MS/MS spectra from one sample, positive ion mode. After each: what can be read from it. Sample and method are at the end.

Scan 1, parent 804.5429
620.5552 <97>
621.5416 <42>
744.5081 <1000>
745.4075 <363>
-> Probably PC 36:5, C44H78NO8P, as [M+Na]+. The selected precursor is its M+2 isotope peak. RT = 17.5 min

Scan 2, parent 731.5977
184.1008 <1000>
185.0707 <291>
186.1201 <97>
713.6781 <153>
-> Tentatively the lipid SM 36:2;O2 (C41H81N2O6P, [M+H]+). The selected precursor is its M+2 isotope peak. RT = 18.7 min

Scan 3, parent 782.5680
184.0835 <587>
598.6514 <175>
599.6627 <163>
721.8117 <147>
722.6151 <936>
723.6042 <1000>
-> Ion formula probably C44H81NO8P+. This scan alone may not settle the call. Much of the strong signal is not assigned to this ion. RT = 19.1 min

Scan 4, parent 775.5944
146.9820 <1000>
184.0736 <76> C5H15NO4P+
474.2971 <59> C24H45NO6P+
570.5477 <521> C35H72NO4+
591.5233 <35>
592.5295 <842> C37H70NO4+
716.5220 <291> C39H75NO8P+ (loss of C3H9N)
775.5957 <119> precursor
-> Ion formula probably C42H84N2O8P+. This scan alone may not settle the call. RT = 19.5 min

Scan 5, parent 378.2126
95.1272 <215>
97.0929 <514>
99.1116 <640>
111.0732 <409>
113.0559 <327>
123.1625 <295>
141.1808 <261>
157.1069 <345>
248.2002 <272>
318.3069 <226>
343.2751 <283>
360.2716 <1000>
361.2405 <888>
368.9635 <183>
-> Ion formula probably C17H32NO8+. This scan alone may not settle the call. RT = 17.9 min

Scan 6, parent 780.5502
146.9820 <1000> C2H5NaO4P+
184.0735 <140>
465.2379 <76> C23H39NaO6P+
575.5038 <521>
597.4855 <930>
721.4783 <214> C39H71NaO8P+ (loss of C3H9N)
780.5507 <60> precursor
-> C42H80NNaO8P+; most likely C42H80NO8P as [M+Na]+. No structure assigned. RT = 19.2 min

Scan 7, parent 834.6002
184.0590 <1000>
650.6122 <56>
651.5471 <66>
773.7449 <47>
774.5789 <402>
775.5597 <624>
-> Ion formula probably C48H85NO8P+. This scan alone may not settle the call. RT = 19.7 min

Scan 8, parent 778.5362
146.9820 <565> C2H5NaO4P+
463.2223 <36>
573.4881 <312>
595.4705 <1000>
719.4629 <446> C39H69NaO8P+ (loss of C3H9N)
778.5364 <219> precursor
-> Ion formula probably C42H78NNaO8P+. Class: Glycerophospholipids. RT = 17.6 min

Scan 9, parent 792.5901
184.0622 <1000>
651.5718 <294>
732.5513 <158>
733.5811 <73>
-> Ion formula probably C46H83NO7P+. This scan alone may not settle the call. RT = 19.6 min

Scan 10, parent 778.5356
146.9821 <612> C2H5NaO4P+
184.0738 <41>
313.2746 <36>
463.2228 <49> C23H37NaO6P+
573.4885 <289>
595.4710 <1000>
719.4637 <208> C39H69NaO8P+ (loss of C3H9N)
778.5373 <61> precursor
-> Ion formula probably C42H78NNaO8P+. RT = 18.0 min

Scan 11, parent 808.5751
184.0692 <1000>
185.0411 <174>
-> Ion formula probably C46H81NO8P+. The selected precursor is its M+2 isotope peak. RT = 17.5 min

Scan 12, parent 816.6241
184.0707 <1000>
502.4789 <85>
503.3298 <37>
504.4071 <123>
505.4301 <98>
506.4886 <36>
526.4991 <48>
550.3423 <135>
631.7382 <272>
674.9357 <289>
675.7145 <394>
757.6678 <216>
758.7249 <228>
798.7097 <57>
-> Ion formula probably C44H87N3O8P+. Another ion of the same compound would help confirm this. RT = 19.4 min

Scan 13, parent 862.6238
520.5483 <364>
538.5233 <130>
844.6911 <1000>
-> Ion formula probably C46H88NO13+. This scan alone may not settle the call. Much of the strong signal is not assigned to this ion. RT = 18.4 min

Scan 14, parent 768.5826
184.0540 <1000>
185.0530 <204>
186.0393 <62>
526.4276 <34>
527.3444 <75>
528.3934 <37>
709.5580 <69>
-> Ion formula probably C44H81NO7P+. The selected precursor is its M+2 isotope peak. RT = 19.7 min

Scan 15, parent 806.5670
146.9821 <414> C2H5NaO4P+
184.0737 <71>
601.5200 <232>
623.5022 <1000>
747.4945 <538> C41H73NaO8P+ (loss of C3H9N)
806.5688 <318> precursor
-> Probably PC 36:3, C44H82NO8P, as [M+Na]+. RT = 19.8 min

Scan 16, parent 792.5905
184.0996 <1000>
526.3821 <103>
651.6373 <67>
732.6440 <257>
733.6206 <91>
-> The ion is C46H83NO7P+. This scan alone may not settle the call. RT = 20.0 min

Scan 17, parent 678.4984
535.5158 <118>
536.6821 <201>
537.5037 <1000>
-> Likely inorganic or metal-containing ion. This scan alone may not settle the call. RT = 18.2 min

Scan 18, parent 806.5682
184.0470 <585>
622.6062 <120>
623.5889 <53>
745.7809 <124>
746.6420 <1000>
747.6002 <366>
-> Ion formula probably C46H81NO8P+. This scan alone may not settle the call. RT = 17.8 min

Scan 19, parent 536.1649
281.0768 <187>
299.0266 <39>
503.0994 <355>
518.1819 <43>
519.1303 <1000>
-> Likely siloxane background ion. This scan alone may not settle the call. RT = 18.8 min

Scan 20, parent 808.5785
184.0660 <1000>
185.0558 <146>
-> Ion formula probably C46H81NO8P+. The selected precursor is its M+2 isotope peak. RT = 18.5 min

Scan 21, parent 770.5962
184.0599 <1000> C8H10NO4+
185.1087 <222>
186.0681 <59>
-> Ion formula probably C47H80NO7+. This scan alone may not settle the call. RT = 20.2 min

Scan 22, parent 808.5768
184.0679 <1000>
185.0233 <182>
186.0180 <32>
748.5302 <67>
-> Ion formula probably C46H81NO8P+. The selected precursor is its M+2 isotope peak. RT = 18.0 min

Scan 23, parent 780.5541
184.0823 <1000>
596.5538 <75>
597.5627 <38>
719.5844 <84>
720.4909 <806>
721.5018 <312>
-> Ion formula probably C44H79NO8P+. RT = 17.8 min

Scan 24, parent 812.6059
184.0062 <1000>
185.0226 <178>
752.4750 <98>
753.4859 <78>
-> Ion formula probably C46H85NO8P+. The selected precursor is its M+2 isotope peak. RT = 20.0 min

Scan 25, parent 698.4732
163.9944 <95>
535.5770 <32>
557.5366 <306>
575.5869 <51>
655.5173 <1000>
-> The ion is C36H70NNaO8P+. This scan alone may not settle the call. Much of the strong signal is not assigned to this ion. RT = 18.2 min

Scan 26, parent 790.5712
146.9821 <131> C2H5NaO4P+
585.5248 <154>
607.5073 <355>
731.4996 <1000> C41H73NaO7P+ (loss of C3H9N)
790.5737 <185> precursor
-> C44H82NNaO7P+; most likely C44H82NO7P as [M+Na]+. No structure assigned. RT = 20.0 min

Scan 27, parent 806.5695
184.0742 <1000> C5H15NO4P+
622.5229 <56>
623.4921 <32>
626.6733 <31>
745.6096 <49>
746.5093 <436> C43H73NO7P+ (loss of C3H8O)
747.4940 <175> C43H72O8P+ (loss of C3H9N)
806.5640 <58> precursor
-> Probably PC 38:6, C46H80NO8P, as [M+H]+. RT = 18.1 min

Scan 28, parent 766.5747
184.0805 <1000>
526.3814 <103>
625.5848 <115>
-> Ion formula probably C44H81NO7P+. This scan alone may not settle the call. RT = 19.8 min

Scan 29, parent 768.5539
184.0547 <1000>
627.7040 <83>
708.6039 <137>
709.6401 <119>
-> Ion formula probably C43H79NO8P+. Much of the strong signal is not assigned to this ion. RT = 17.9 min

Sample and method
Sample origin: Homo sapiens
Mass spectrometer: LTQ Velos ETD
Method: LC-MS/MS lipidomics positive mode
Clinical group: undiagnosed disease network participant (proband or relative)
Material: blood plasma
Title: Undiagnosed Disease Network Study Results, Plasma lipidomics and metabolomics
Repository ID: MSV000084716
